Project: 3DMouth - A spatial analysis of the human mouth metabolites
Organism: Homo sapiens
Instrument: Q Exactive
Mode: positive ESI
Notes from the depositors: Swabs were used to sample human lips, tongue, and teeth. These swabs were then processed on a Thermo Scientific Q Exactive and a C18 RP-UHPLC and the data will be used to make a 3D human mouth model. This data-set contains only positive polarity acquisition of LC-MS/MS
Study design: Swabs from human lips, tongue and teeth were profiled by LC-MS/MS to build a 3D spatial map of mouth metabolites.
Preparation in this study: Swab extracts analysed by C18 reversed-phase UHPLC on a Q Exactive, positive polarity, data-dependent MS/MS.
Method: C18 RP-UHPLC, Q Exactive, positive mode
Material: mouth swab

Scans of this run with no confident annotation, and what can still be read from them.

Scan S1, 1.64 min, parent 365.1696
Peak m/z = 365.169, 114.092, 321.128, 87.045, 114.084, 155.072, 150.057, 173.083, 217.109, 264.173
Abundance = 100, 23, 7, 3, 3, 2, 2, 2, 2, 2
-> Low-mass fragments fit 87.045 C4H7O2+.

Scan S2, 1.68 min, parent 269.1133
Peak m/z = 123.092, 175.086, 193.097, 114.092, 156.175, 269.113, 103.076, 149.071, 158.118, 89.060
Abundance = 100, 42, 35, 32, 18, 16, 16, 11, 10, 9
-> Ion formula probably C12H17N2O5+. (p = 0.64).
Annotated peaks: 89.060: C4H9O2+; 103.076: C5H11O2+; 114.092: C6H12NO+; 123.092: C7H11N2+; 149.071: C8H9N2O+; 175.086: C10H11N2O+; 193.097: C10H13N2O2+; 269.113: C12H17N2O5+ (precursor)

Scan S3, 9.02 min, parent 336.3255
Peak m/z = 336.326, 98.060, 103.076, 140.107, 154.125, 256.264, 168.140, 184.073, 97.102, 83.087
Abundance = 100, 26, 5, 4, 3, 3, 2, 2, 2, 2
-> Likely formula C22H41NO ([M+H]+, ion C22H42NO+). Likely class: Pyrrolidines. (p = 0.89).
Annotated peaks: 83.087: C6H11+; 97.102: C7H13+; 98.060: C5H8NO+; 140.107: C8H14NO+; 154.125: C9H16NO+; 168.140: C10H18NO+; 256.264: C16H34NO+; 336.326: C22H42NO+ (precursor)

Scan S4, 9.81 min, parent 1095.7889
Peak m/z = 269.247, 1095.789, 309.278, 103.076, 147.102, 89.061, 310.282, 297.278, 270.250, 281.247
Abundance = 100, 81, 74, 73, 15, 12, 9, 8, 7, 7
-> Low-mass fragments fit 89.061 C4H9O2+.

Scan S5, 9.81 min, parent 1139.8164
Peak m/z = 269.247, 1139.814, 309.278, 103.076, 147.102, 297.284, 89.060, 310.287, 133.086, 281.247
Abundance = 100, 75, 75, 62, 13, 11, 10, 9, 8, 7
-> Low-mass fragments fit 89.060 C4H9O2+.

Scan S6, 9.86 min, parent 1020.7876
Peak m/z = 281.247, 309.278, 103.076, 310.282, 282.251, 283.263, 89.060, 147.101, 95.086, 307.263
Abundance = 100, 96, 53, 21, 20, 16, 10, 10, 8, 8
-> Low-mass fragments fit 89.060 C4H9O2+.

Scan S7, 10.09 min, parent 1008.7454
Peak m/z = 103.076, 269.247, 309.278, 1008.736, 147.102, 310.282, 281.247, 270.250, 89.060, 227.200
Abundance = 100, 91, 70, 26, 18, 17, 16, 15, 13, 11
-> Low-mass fragments fit 89.060 C4H9O2+.
